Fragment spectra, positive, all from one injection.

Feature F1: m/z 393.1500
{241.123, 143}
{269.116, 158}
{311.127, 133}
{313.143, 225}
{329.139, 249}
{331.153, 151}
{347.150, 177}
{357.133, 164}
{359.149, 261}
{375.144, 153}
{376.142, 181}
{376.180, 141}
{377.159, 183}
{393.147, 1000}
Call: Likely metal adduct ion. Confidence 0.66. RT = 5.2 min

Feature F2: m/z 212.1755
{152.143, 364} "C10H18N+ (loss of CH4N2O)"
{153.147, 48}
{170.154, 1000} "C10H20NO+ (loss of CH2N2)"
{171.157, 147}
{212.176, 813} "C11H22N3O+ (precursor)"
Call: C11H22N3O+; most likely C11H21N3O as [M+H]+. No structure assigned. This scan alone may not settle the call. Confidence 0.76. RT = 5.2 min

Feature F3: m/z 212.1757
{129.048, 32}
{145.043, 49}
{152.143, 383} "C10H18N+ (loss of CH4N2O)"
{153.147, 51}
{170.154, 1000} "C10H20NO+ (loss of CH2N2)"
{171.157, 141}
{195.132, 32}
{212.176, 828} "C11H22N3O+ (precursor)"
Call: C11H22N3O+; most likely C11H21N3O as [M+H]+. No structure assigned. This scan alone may not settle the call. Confidence 0.75. RT = 5.3 min

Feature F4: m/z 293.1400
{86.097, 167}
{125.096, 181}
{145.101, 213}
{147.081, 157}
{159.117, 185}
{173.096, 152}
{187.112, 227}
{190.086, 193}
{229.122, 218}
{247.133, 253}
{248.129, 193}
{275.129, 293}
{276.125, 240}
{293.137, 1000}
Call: Precursor loses H2O to 275.129. Low-mass fragments fit 159.117 C12H15+, 145.101 C11H13+, 86.097 C5H12N+. Often a marker: 86.097 (leucine or isoleucine immonium); isomers are possible. RT = 5.3 min

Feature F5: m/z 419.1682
{93.070, 55} "C7H9+"
{95.049, 54} "C6H7O+"
{105.070, 53} "C8H9+"
{107.086, 98} "C8H11+"
{109.064, 81} "C7H9O+"
{123.081, 51} "C8H11O+"
{133.102, 54} "C10H13+"
{137.060, 59} "C8H9O2+"
{145.101, 88} "C11H13+"
{159.117, 57} "C12H15+"
{355.155, 56} "C21H23O5+ (loss of CH2O2 + H2O)"
{401.159, 113} "C22H25O7+ (loss of H2O)"
{402.154, 86}
{419.169, 1000} "C22H27O8+ (precursor)"
Call: Composition C22H27O8+; not identified further. This scan alone may not settle the call. Confidence 0.94. RT = 5.2 min

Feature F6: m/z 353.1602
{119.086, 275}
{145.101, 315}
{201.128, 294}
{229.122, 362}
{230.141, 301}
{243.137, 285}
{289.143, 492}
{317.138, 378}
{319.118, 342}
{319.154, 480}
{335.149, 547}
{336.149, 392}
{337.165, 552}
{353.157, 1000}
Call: Likely calcium adduct ion: CaC12H29N2O7+. Confidence 0.67. RT = 5.2 min

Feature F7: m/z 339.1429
{107.085, 380} "C8H11+"
{147.081, 289} "C10H11O+"
{171.117, 274} "C13H15+"
{215.107, 383} "C14H15O2+"
{229.123, 298} "C15H17O2+"
{259.133, 328} "C16H19O3+ (loss of CH4O4)"
{275.127, 411} "C16H19O4+ (loss of CH2O2 + H2O)"
{277.144, 301} "C16H21O4+ (loss of CH2O3)"
{305.138, 461}
{317.113, 768}
{321.133, 530} "C17H21O6+ (loss of H2O)"
{322.131, 311}
{323.148, 537}
{339.142, 1000} "C17H23O7+ (precursor)"
Call: Composition C17H23O7+; not identified further. Another ion of the same compound would help confirm this. Confidence 0.91. RT = 5.2 min

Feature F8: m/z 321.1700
{143.085, 168} "C11H11+"
{153.139, 356}
{171.117, 191} "C13H15+"
{187.112, 174} "C13H15O+"
{196.022, 216}
{241.080, 651}
{243.138, 200} "C16H19O2+ (loss of C2H6O3)"
{257.153, 204} "C17H21O2+ (loss of CH2O2 + H2O)"
{275.127, 215} "C16H19O4+ (loss of C2H6O)"
{275.164, 206} "C17H23O3+ (loss of CH2O2)"
{303.122, 318}
{303.158, 332} "C18H23O4+ (loss of H2O)"
{304.156, 196}
{321.168, 1000} "C18H25O5+ (precursor)"
Call: C18H25O5+; most likely C18H24O5 as [M+H]+. No structure assigned. Confidence 0.78. RT = 5.2 min

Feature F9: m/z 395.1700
{241.122, 291} "C16H17O2+"
{271.132, 307} "C17H19O3+"
{313.142, 395} "C19H21O4+ (loss of CH6O4)"
{315.128, 334}
{315.152, 336}
{331.154, 339} "C19H23O5+ (loss of CH2O2 + H2O)"
{333.133, 373} "C18H21O6+ (loss of C2H6O2)"
{359.147, 376} "C20H23O6+ (loss of 2 H2O)"
{361.128, 471} "C19H21O7+ (loss of CH6O)"
{361.164, 502}
{377.160, 379} "C20H25O7+ (loss of H2O)"
{378.156, 388}
{379.135, 492}
{395.167, 1000} "C20H27O8+ (precursor)"
Call: C20H27O8+; most likely C20H26O8 as [M+H]+. No structure assigned. Confidence 0.85. RT = 5.2 min

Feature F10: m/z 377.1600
{151.076, 88} "C9H11O2+"
{225.128, 84} "C16H17O+"
{227.143, 85} "C16H19O+"
{267.137, 87} "C18H19O2+"
{285.149, 118} "C18H21O3+ (loss of C2H4O4)"
{295.132, 85} "C19H19O3+ (loss of CH6O4)"
{313.143, 174} "C19H21O4+ (loss of CH2O2 + H2O)"
{331.154, 166} "C19H23O5+ (loss of CH2O2)"
{332.151, 162}
{341.138, 122} "C20H21O5+ (loss of 2 H2O)"
{359.150, 236} "C20H23O6+ (loss of H2O)"
{360.148, 95}
{360.184, 107}
{377.158, 1000} "C20H25O7+ (precursor)"
Call: C20H25O7+; most likely C20H24O7 as [M+H]+. No structure assigned. Confidence 0.85. RT = 5.3 min.
Possible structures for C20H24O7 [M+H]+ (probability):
- Ailanthone, C=C1C(O)C2(O)OCC34C(CC5C(C)=CC(=O)C(O)C5(C)C23)OC(=O)CC14 (30%)
- Shinjudilactone, CC1=CC(=O)C(O)C2(C)C1CC1OC(=O)CC3C(C)C4(O)C(=O)OCC13C42 (12%)
- something else (58%)

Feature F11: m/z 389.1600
{83.049, 42} "C5H7O+"
{107.086, 92} "C8H11+"
{123.081, 47} "C8H11O+"
{135.081, 40} "C9H11O+"
{181.102, 40} "C14H13+"
{191.107, 49} "C12H15O2+"
{227.108, 44} "C15H15O2+"
{309.132, 89} "C16H21O6+ (loss of C5H4O)"
{325.143, 84} "C20H21O4+ (loss of CH2O2 + H2O)"
{337.129, 47} "C17H21O7+ (loss of C4H4)"
{349.164, 39}
{371.150, 116} "C21H23O6+ (loss of H2O)"
{372.147, 99}
{389.159, 1000} "C21H25O7+ (precursor)"
Call: C21H25O7+; most likely C21H24O7 as [M+H]+. No structure assigned. Confidence 0.84. RT = 5.2 min

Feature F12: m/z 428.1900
{80.055, 165}
{87.044, 190} "C4H7O2+"
{89.060, 1000} "C4H9O2+"
{109.065, 164} "C7H9O+"
{133.086, 463} "C6H13O3+"
{287.127, 209} "C17H19O4+"
{301.143, 223} "C18H21O4+"
{329.138, 234} "C19H21O5+ (loss of CH9NO4)"
{347.148, 345} "C19H23O6+ (loss of CH7NO3)"
{365.159, 297} "C19H25O7+ (loss of CH5NO2)"
{375.142, 283} "C20H23O7+ (loss of 2 H2O + NH3)"
{393.151, 417}
{394.158, 160}
{411.169, 223}
Call: C20H30NO9+; most likely C20H26O9 as [M+NH4]+. No structure assigned. This scan alone may not settle the call. Confidence 0.92. RT = 5.3 min

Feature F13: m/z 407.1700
{87.044, 137} "C4H7O2+"
{107.086, 135} "C8H11+"
{183.117, 151} "C14H15+"
{255.139, 149} "C17H19O2+"
{283.133, 140} "C18H19O3+"
{297.149, 152} "C19H21O3+"
{343.155, 202} "C20H23O5+ (loss of CH2O2 + H2O)"
{361.166, 172} "C20H25O6+ (loss of CH2O2)"
{362.165, 151}
{371.150, 179} "C21H23O6+ (loss of 2 H2O)"
{389.158, 172} "C21H25O7+ (loss of H2O)"
{390.157, 246}
{390.220, 176}
{407.167, 1000} "C21H27O8+ (precursor)"
Call: Tentative composition C21H27O8+. Confidence 0.89. RT = 5.2 min

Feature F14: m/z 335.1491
{171.117, 110} "C13H15+"
{187.112, 105} "C13H15O+"
{189.091, 108} "C12H13O2+"
{201.127, 126} "C14H17O+"
{229.122, 162} "C15H17O2+"
{243.137, 160} "C16H19O2+ (loss of C2H4O4)"
{271.133, 162} "C17H19O3+ (loss of CH2O2 + H2O)"
{289.143, 160} "C17H21O4+ (loss of CH2O2)"
{299.127, 145} "C18H19O4+ (loss of 2 H2O)"
{299.164, 130}
{317.139, 286} "C18H21O5+ (loss of H2O)"
{318.136, 150}
{318.173, 162}
{335.147, 1000} "C18H23O6+ (precursor)"
Call: C18H23O6+; most likely C18H22O6 as [M+H]+. No structure assigned. Confidence 0.73. RT = 5.2 min

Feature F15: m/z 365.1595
{213.128, 134} "C15H17O+"
{241.122, 175} "C16H17O2+"
{255.138, 129} "C17H19O2+"
{299.122, 265}
{301.143, 168} "C18H21O4+ (loss of CH2O2 + H2O)"
{303.159, 135} "C18H23O4+ (loss of CH2O3)"
{319.152, 171} "C18H23O5+ (loss of CH2O2)"
{329.138, 173} "C19H21O5+ (loss of 2 H2O)"
{331.155, 132}
{343.113, 1000}
{347.150, 267} "C19H23O6+ (loss of H2O)"
{348.147, 130}
{349.164, 156}
{365.158, 788} "C19H25O7+ (precursor)"
Call: Tentative composition C19H25O7+. Confidence 0.72. RT = 5.2 min

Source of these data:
Source given for the study: environmental samples
MS platform: Q Exactive
Preparation in this study: Seawater extracted on PPL solid-phase cartridges, eluted with methanol; LC-MS/MS in positive mode on a Q Exactive.
Sample: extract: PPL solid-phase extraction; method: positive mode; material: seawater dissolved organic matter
Title: Marine DOM Hawaii K-Bay Survey
Keywords: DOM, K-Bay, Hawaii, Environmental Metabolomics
